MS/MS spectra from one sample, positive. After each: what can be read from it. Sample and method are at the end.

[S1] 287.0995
287.0992:999[C13H16N2NaO4+ (precursor)] 270.0723:202[C13H13NNaO4+ (loss of NH3)] 225.8113:98 212.1267:107 184.1322:105 178.2184:90 169.0578:89[C5H10N2NaO3+] 132.0649:116[C5H10NO3+] 123.0526:156[C4H8N2NaO+] 115.8563:88 98.1129:105 86.0596:595[C4H8NO+] 59.0601:220[C2H7N2+]
Result: Tentatively Phenylacetylglutamine, NC(=O)CCC(NC(=O)Cc1ccccc1)C(=O)O (C13H16N2O4, [M+Na]+). Retention time: 207 s. Collision energy 35.
Possible structures for C13H16N2O4 [M+Na]+ (probability): Phenylacetylglutamine, NC(=O)CCC(NC(=O)Cc1ccccc1)C(=O)O: 62%; something else: 38%

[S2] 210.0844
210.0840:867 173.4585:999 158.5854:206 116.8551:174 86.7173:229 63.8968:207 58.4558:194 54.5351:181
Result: Tentative composition C7H13N3NaO3+. Another ion of the same compound would help confirm this. Some main peaks are unassigned, so the spectrum may be mixed. Retention time: 207 s. Collision energy 35.

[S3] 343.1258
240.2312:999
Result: Composition C16H20N2NaO5+; not identified further. Another ion of the same compound would help confirm this. Some main peaks are unassigned, so the spectrum may be mixed. The spectrum may be mixed. Retention time: 200 s. Collision energy 35.

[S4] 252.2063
252.2061:384[C14H26N3O+ (precursor)] 171.1488:62[C9H19N2O+ (loss of C5H7N)] 136.1116:252[C9H14N+] 100.0752:999[C5H10NO+]
Result: Tentative composition C14H26N3O+. A better scan would help confirm this. Retention time: 198 s. Collision energy 35.

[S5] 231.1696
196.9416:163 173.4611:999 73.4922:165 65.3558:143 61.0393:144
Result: Composition C11H23N2O3+; not identified further. A better scan would help confirm this. The spectrum may be mixed. Retention time: 207 s. Collision energy 35.

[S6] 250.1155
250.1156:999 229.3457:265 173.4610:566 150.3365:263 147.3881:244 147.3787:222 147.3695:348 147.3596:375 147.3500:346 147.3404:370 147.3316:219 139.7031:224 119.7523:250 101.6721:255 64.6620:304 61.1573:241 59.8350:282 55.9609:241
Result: Composition C10H17N3NaO3+; not identified further. Another ion of the same compound would help confirm this. Some main peaks are unassigned, so the spectrum may be mixed. Retention time: 199 s. Collision energy 35.

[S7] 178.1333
178.1332:999[C10H16N3+ (precursor)] 176.1177:11 137.1067:14[C8H13N2+ (loss of C2H3N)] 135.0910:22[C8H11N2+ (loss of C2H5N)] 134.0960:10[C9H12N+ (loss of CH4N2)] 124.8367:9 123.1528:10 119.0485:23 108.0803:18[C7H10N+ (loss of C3H6N2)] 91.0538:47[C7H7+ (loss of C3H9N3)] 88.0211:25 80.0431:11 57.9939:10 55.0176:8
Result: Likely formula C10H15N3 ([M+H]+, ion C10H16N3+). Retention time: 197 s. Collision energy 35.
Possible structures for C10H15N3 [M+H]+ (probability): Bethanidine, CN=C(NC)NCc1ccccc1: 11%; 1-methyl-5-(2-methylpyrazol-3-yl)-3,6-dihydro-2H-pyridine, CN1CCC=C(c2ccnn2C)C1: 3%; something else: 86%

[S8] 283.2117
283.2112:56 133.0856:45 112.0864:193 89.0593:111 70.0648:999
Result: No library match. Formula candidates: C14H27N4O2+ (83% of fragment height). If C14H27N4O2+: assigned ions: 112.0864 C5H10N3+, 70.0648 C4H8N+. The spectrum may be mixed. Retention time: 210 s. Collision energy 35.

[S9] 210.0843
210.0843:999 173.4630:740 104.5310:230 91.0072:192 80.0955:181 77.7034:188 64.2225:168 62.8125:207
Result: Tentative composition C7H13N3NaO3+. Another ion of the same compound would help confirm this. Some main peaks are unassigned, so the spectrum may be mixed. Retention time: 210 s. Collision energy 35.

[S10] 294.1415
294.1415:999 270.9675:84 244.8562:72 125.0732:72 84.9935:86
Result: Composition C12H21N3NaO4+; not identified further. Another ion of the same compound would help confirm this. Retention time: 207 s. Collision energy 35.

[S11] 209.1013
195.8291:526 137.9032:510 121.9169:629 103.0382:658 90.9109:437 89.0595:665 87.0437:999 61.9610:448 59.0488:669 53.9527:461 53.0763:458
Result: Tentative composition C8H17O6+. Some main peaks are unassigned, so the spectrum may be mixed. Retention time: 208 s. Collision energy 35.

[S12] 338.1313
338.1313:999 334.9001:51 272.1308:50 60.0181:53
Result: Composition C13H21N3NaO6+; not identified further. A better scan would help confirm this. Retention time: 198 s. Collision energy 35.

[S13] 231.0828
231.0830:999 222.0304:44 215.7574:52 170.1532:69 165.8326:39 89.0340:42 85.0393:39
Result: Composition C8H16NaO6+; not identified further. Another ion of the same compound would help confirm this. Retention time: 206 s. Collision energy 35.

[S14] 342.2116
297.1532:687[C12H25O8+ (loss of C2H7N)] 295.9631:204 247.2136:228 235.8336:216 229.2195:204 220.1041:216 193.2319:203 135.0305:186 133.0850:279[C6H13O3+] 131.0698:262[C6H11O3+] 111.0347:234 103.0385:999[C4H7O3+] 89.0594:573[C4H9O2+] 87.0437:368[C4H7O2+]
Result: Tentative composition C14H32NO8+. A better scan would help confirm this. Retention time: 197 s. Collision energy 35.

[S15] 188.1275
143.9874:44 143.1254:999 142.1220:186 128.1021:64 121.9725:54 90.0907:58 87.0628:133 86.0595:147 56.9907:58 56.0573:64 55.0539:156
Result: Tentative composition C9H18NO3+. Some main peaks are unassigned, so the spectrum may be mixed. Retention time: 202 s. Collision energy 35.

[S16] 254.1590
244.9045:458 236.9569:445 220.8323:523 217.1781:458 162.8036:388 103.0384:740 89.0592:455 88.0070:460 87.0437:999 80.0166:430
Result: Tentative composition C10H24NO6+. Some main peaks are unassigned, so the spectrum may be mixed. Retention time: 203 s. Collision energy 35.

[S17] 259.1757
214.1176:49[C9H16N3O3+ (loss of C2H7N)] 197.0912:349 169.0965:475[C8H13N2O2+ (loss of C3H10N2O)] 126.0544:622[C6H8NO2+] 98.0595:999[C5H8NO+] 70.0647:135[C4H8N+]
Result: Tentative composition C11H23N4O3+. Class: Carboxylic acids and derivatives. Retention time: 196 s. Collision energy 35.

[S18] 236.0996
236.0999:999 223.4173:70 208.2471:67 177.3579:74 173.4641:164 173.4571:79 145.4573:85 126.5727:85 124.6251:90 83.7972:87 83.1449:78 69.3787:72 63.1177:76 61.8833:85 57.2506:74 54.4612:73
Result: Composition C9H15N3NaO3+; not identified further. Another ion of the same compound would help confirm this. Retention time: 201 s. Collision energy 35.

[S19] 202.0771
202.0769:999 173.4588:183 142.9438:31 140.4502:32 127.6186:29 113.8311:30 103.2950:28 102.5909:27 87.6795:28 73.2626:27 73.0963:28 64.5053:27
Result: Reads as inorganic or metal-containing ion. A better scan would help confirm this. Retention time: 203 s. Collision energy 35.

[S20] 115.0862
80.0090:68 70.0648:999[C4H8N+ (loss of CH3NO)] 65.0889:63
Result: Likely formula C5H10N2O ([M+H]+, ion C5H11N2O+). Class: Carboxylic acids and derivatives. A better scan would help confirm this. Retention time: 206 s. Collision energy 35.
Possible structures for C5H10N2O [M+H]+ (probability): prolinamide, NC(=O)C1CCCN1: 26%; 3-aminopiperidin-2-one, NC1CCCNC1=O: 4%; something else: 70%

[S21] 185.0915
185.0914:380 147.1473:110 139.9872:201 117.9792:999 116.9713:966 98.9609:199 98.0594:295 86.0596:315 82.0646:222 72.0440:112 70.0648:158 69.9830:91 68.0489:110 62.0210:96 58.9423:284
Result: Tentative composition C8H13N2O3+. Some main peaks are unassigned, so the spectrum may be mixed. The spectrum may be mixed. Retention time: 204 s. Collision energy 35.

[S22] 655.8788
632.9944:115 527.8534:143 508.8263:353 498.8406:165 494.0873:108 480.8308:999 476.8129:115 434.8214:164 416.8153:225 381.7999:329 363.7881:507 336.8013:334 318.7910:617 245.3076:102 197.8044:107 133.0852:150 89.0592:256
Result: Reads as inorganic or metal-containing ion. Retention time: 210 s. Collision energy 35.

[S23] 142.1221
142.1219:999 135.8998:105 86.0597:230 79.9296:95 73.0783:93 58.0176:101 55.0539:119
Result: Composition C8H16NO+; not identified further. Retention time: 203 s. Collision energy 35.

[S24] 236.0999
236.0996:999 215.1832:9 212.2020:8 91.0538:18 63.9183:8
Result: Tentative composition C9H15N3NaO3+. A better scan would help confirm this. Retention time: 198 s. Collision energy 35.

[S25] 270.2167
227.2109:149[C13H27N2O+ (loss of HNCO)] 214.0459:46 210.1844:999[C13H24NO+ (loss of CH4N2O)] 128.8508:49 112.9895:43 96.0439:44[C5H6NO+] 95.0849:70[C7H11+] 86.0960:51[C5H12N+] 81.0694:62[C6H9+] 67.0541:45[C5H7+] 56.0493:77[C3H6N+]
Result: Likely formula C14H27N3O2 ([M+H]+, ion C14H28N3O2+). Retention time: 195 s. Collision energy 35.

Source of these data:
Source: Homo sapiens
Acquired on: Obitrap ID-X Tribrid
Sample: method: HILIC, positive ESI, metabolomics; clinical group: deceased body donor; material: tibial bone; decomposition stage: Fresh; time: 2-10 days (fresh, pre-placement)
Study: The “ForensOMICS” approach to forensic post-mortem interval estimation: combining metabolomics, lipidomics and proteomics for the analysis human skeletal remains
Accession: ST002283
